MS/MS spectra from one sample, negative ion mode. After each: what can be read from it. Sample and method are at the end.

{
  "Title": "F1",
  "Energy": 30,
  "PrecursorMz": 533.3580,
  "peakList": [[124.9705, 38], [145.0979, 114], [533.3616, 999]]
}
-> Likely formula C30H50N2O6 ([M-H]-, ion C30H49N2O6-). A better scan would help confirm this. The spectrum may be mixed. RT = 3.9 min.
Structure candidates for C30H50N2O6 [M-H]-, most likely first: CC(CCC(=O)NC(CCCCN)C(=O)O)C1CCC2C3C(O)CC4CC(O)CCC4(C)C3CC(=O)C12C (in silico), p=0.08; CC(CCC(=O)NC(CCCCN)C(=O)O)C1CCC2C3C(=O)C(O)C4CC(O)CCC4(C)C3CCC12C (in silico), p=0.05; none of these, p=0.87

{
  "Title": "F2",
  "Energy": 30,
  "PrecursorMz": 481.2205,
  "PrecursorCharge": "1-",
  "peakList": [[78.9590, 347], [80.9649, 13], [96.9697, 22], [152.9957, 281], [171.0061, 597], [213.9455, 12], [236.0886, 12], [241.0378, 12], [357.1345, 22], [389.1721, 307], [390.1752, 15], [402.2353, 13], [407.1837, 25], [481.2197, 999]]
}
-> Likely formula C21H39O10P ([M-H]-, ion C21H38O10P-). RT = 3.9 min

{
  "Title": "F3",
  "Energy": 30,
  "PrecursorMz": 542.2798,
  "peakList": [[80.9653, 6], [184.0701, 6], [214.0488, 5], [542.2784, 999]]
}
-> Best ion formula, uncertain: C27H44NO8S-. A better scan would help confirm this. RT = 4.0 min

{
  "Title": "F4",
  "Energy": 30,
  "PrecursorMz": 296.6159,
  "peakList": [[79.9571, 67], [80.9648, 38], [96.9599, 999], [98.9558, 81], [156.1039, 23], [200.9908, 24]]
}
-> Reads as inorganic or metal-containing ion. RT = 4.0 min

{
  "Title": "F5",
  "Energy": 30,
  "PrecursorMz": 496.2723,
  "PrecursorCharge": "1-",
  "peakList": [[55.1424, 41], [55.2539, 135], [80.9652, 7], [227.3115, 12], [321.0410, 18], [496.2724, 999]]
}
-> Best ion formula, uncertain: C26H42NO6S-. This ion alone may not settle the call. RT = 4.1 min

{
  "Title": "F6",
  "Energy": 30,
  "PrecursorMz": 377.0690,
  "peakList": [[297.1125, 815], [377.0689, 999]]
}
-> Neutral losses: SO3 to 297.1125. Likely formula C18H18O7S ([M-H]-, ion C18H17O7S-). RT = 4.1 min

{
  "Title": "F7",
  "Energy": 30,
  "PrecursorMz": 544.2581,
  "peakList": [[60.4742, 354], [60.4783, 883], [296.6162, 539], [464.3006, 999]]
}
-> Neutral losses: SO3 to 464.3006. The ion is C26H42NO9S-. A better scan would help confirm this. The spectrum may be mixed. RT = 4.2 min

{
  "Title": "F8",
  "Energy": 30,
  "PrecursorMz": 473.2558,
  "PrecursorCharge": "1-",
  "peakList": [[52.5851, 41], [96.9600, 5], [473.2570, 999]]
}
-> Best ion formula, uncertain: C24H41O7S-. A better scan would help confirm this. RT = 4.2 min

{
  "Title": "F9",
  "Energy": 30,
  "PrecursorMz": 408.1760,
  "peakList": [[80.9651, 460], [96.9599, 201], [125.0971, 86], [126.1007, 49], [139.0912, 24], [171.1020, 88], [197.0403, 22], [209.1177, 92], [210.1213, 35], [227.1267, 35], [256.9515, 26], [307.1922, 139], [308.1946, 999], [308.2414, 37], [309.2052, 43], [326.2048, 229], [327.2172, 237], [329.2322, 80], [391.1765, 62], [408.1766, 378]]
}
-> Best ion formula, uncertain: C18H31O8S-. The selected precursor is its M+1 isotope peak. RT = 4.2 min

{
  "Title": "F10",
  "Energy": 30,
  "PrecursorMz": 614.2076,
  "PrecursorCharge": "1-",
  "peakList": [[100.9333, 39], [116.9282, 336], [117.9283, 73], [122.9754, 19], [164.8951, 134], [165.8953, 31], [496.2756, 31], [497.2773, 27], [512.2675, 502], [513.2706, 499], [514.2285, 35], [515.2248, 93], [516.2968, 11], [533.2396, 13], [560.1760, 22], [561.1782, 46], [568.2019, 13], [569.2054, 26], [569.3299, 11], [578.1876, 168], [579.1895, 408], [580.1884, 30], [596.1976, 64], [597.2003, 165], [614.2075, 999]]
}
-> Neutral losses: H2O to 596.1976, 2 H2O to 578.1876. RT = 4.3 min

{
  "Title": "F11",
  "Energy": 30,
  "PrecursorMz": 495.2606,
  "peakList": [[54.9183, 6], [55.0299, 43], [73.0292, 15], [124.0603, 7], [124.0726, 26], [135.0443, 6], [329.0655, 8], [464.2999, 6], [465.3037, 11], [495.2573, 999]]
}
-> Ranked ion formulas (unconfirmed): C27H35N4O5- (57% of fragment height). RT = 4.4 min

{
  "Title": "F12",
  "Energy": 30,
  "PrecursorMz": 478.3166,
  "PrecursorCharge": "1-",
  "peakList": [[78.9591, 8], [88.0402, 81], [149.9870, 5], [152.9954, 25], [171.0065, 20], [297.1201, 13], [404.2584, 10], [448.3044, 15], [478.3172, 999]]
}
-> Tentatively Ala-CA, CC(NC(=O)CCC(C)C1CCC2C3C(O)CC4CC(O)CCC4(C)C3CC(O)C12C)C(=O)O or a related isomer (C27H45NO6, [M-H]-). RT = 4.4 min

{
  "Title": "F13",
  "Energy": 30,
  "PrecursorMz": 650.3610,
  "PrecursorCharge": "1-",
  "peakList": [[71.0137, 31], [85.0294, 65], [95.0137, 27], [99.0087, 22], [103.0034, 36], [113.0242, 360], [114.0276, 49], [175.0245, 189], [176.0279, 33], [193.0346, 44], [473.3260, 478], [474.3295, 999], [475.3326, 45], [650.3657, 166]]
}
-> Neutral losses: C6H8O6 to 474.3295. Likely formula C35H54O11 ([M-H]-, ion C35H53O11-). The selected precursor is its M+1 isotope peak. RT = 4.4 min

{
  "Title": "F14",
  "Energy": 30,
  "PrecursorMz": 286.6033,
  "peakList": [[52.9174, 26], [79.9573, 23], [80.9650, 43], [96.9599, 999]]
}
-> Reads as inorganic or metal-containing ion. RT = 4.4 min

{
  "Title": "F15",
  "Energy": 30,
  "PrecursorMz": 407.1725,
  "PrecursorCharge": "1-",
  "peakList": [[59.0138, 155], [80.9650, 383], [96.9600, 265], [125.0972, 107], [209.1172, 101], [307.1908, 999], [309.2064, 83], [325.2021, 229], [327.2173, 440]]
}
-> Likely formula C18H32O8S ([M-H]-, ion C18H31O8S-). A better scan would help confirm this. RT = 4.4 min

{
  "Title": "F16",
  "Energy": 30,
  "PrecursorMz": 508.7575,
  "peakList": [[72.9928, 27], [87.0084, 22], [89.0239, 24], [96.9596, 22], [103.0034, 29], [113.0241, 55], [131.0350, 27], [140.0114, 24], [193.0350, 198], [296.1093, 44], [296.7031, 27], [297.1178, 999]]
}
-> Reads as multiply charged ion. This ion alone may not settle the call. RT = 4.4 min

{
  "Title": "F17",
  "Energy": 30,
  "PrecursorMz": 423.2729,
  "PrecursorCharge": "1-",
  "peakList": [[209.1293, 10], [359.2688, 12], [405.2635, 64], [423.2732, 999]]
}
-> Neutral losses: H2O to 405.2635. The ion is C24H39O6-. A better scan would help confirm this. RT = 4.5 min

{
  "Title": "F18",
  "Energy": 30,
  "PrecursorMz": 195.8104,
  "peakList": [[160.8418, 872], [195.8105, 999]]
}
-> Reads as inorganic or metal-containing ion. RT = 4.5 min

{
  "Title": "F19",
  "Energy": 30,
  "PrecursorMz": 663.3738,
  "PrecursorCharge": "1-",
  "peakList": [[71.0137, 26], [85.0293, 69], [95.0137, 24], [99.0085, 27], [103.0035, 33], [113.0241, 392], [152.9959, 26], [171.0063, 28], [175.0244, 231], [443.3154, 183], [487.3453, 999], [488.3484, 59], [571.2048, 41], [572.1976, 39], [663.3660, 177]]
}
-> Fragment formulas: 175.0244 C6H7O6-, 113.0241 C5H5O3-. The ion is C36H55O11-. RT = 4.5 min

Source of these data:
Sample origin: Mus musculus
Mass spectrometer: Thermo Orbitrap Exploris 120
Strain: C57BL/6J
Treatment: sodium fluoride (gavage)
Time: 8 weeks
Extract: 80% methanol-water
Dose: 24 mg/kg
Material: ileal contents
Title: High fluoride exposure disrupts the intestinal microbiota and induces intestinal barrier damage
